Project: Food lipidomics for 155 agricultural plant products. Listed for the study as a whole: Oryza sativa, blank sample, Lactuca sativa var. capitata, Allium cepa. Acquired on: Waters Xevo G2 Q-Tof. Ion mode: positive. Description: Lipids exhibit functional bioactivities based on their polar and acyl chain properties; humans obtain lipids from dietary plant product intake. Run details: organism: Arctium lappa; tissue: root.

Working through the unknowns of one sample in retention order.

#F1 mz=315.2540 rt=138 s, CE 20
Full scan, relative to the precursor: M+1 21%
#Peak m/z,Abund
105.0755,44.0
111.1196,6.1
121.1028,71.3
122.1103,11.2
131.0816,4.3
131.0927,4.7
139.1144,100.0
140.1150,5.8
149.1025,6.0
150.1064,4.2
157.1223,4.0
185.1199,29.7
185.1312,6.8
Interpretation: Likely formula C18H34O4 ([M+H]+, ion C18H35O4+). Some main peaks are unassigned, so the spectrum may be mixed.

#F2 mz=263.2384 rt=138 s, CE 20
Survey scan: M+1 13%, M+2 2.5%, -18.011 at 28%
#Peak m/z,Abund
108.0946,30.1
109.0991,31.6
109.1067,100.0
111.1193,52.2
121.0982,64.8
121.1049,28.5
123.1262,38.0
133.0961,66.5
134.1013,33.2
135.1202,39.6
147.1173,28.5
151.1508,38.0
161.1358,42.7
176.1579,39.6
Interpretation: Ion formula probably C18H31O+. A better scan would help confirm this. Some main peaks are unassigned, so the spectrum may be mixed.

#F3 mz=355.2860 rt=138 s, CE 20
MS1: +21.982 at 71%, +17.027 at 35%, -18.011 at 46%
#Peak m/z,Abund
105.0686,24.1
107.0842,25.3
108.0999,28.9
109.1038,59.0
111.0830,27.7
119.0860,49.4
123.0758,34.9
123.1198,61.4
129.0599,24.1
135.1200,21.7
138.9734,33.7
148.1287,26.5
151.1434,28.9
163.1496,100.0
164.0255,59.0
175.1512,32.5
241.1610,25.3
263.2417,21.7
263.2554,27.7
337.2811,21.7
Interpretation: Composition C21H39O4+; not identified further. A better scan would help confirm this. Some main peaks are unassigned, so the spectrum may be mixed.

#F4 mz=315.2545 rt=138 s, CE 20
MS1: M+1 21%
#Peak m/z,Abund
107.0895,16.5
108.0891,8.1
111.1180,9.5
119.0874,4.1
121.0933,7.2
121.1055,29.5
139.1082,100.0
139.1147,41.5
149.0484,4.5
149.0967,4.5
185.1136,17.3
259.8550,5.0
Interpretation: Composition C18H35O4+; not identified further. Some main peaks are unassigned, so the spectrum may be mixed.

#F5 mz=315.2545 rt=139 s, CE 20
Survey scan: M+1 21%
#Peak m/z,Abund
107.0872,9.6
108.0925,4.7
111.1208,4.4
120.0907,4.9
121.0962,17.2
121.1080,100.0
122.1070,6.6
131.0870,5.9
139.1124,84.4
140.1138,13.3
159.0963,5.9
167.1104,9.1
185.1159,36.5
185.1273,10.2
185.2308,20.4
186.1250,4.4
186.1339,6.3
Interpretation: Composition C18H35O4+; not identified further. Some main peaks are unassigned, so the spectrum may be mixed.

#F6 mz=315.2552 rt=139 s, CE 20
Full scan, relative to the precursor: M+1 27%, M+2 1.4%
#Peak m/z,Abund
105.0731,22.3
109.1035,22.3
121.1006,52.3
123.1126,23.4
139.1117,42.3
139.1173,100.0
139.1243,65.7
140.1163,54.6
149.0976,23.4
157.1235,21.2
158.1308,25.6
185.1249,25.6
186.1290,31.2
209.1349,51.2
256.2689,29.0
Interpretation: Composition C18H35O4+; not identified further. A better scan would help confirm this. Some main peaks are unassigned, so the spectrum may be mixed.

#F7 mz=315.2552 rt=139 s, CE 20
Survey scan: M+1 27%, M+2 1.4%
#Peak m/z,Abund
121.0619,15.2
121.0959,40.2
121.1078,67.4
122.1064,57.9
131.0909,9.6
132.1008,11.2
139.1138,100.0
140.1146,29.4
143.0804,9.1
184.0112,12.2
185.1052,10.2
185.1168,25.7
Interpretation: Ion formula probably C18H35O4+. A better scan would help confirm this. Some main peaks are unassigned, so the spectrum may be mixed.

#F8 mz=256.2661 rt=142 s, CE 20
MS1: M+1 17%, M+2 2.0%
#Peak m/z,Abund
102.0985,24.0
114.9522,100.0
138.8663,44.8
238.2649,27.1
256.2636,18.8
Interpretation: Ion formula probably C16H34NO+. A better scan would help confirm this. Some main peaks are unassigned, so the spectrum may be mixed.

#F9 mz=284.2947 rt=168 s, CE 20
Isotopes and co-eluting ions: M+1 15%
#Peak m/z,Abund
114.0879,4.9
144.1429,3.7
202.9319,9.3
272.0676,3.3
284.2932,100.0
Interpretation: Ion formula probably C18H38NO+. A better scan would help confirm this.

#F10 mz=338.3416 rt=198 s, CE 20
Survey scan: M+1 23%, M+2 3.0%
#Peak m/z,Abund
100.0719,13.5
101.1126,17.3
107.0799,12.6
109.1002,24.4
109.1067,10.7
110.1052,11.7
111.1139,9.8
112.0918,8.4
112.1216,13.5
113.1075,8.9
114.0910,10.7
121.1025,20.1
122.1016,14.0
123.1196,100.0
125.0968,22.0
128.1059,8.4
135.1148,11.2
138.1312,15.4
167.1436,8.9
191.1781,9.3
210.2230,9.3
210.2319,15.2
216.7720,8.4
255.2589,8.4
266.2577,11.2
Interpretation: Composition C22H44NO+; not identified further. A better scan would help confirm this. Some main peaks are unassigned, so the spectrum may be mixed.

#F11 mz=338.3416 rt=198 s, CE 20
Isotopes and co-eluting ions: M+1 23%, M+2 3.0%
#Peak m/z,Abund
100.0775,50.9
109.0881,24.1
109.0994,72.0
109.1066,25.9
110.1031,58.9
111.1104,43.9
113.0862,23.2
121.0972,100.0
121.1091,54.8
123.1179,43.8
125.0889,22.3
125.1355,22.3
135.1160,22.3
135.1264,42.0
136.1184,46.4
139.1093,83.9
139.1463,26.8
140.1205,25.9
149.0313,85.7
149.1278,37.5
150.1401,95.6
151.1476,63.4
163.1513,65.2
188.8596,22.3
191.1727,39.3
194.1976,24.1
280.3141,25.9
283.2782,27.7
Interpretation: Ion formula probably C22H44NO+. A better scan would help confirm this. Some main peaks are unassigned, so the spectrum may be mixed.

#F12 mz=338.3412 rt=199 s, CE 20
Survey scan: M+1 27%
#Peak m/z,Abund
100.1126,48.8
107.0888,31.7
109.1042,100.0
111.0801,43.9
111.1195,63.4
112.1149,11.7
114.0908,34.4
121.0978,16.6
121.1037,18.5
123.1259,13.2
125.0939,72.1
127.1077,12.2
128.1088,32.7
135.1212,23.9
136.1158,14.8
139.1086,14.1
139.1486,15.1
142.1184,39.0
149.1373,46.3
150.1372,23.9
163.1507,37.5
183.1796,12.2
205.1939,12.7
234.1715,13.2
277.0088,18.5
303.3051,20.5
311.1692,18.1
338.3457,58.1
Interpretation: Ion formula probably C22H44NO+. Some main peaks are unassigned, so the spectrum may be mixed.

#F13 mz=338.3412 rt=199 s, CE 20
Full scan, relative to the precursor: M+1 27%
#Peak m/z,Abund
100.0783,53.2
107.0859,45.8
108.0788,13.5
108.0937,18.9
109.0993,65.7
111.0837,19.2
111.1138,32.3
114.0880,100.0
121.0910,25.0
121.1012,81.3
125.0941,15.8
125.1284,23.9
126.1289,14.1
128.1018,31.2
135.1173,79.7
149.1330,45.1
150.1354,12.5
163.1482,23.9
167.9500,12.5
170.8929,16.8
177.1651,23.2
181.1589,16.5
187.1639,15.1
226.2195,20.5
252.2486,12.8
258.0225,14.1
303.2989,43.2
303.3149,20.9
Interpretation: Ion formula probably C22H44NO+. Some main peaks are unassigned, so the spectrum may be mixed.

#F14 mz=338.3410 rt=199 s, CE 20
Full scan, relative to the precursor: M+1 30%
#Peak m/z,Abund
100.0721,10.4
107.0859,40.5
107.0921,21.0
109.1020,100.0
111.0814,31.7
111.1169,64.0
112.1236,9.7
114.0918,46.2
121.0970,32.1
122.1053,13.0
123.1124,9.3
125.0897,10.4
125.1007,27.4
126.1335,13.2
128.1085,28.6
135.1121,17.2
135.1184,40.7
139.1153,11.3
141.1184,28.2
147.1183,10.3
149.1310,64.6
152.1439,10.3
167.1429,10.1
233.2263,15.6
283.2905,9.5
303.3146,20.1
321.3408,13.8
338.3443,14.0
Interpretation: Ion formula probably C22H44NO+. Estimated probability 0.86.
Assigned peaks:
  107.0859 C8H11+
  109.1020 C8H13+
  111.0814 C7H11O+
  111.1169 C8H15+
  114.0918 C6H12NO+
  128.1085 C7H14NO+
  135.1184 C10H15+
  147.1183 C11H15+ loss of C11H29NO
  149.1310 C11H17+ loss of C11H27NO
  152.1439 C10H18N+ loss of C12H26O
  167.1429 C11H19O+ loss of C11H25N
  338.3443 precursor

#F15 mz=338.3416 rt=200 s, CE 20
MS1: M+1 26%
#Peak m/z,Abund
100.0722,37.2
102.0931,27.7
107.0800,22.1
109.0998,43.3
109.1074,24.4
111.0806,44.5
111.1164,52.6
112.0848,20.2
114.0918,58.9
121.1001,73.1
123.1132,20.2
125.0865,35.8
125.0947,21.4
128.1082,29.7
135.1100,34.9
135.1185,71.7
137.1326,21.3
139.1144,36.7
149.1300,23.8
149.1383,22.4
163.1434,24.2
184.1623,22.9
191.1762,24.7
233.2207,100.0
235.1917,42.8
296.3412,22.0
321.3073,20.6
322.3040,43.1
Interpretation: Ion formula probably C22H44NO+. Some main peaks are unassigned, so the spectrum may be mixed.
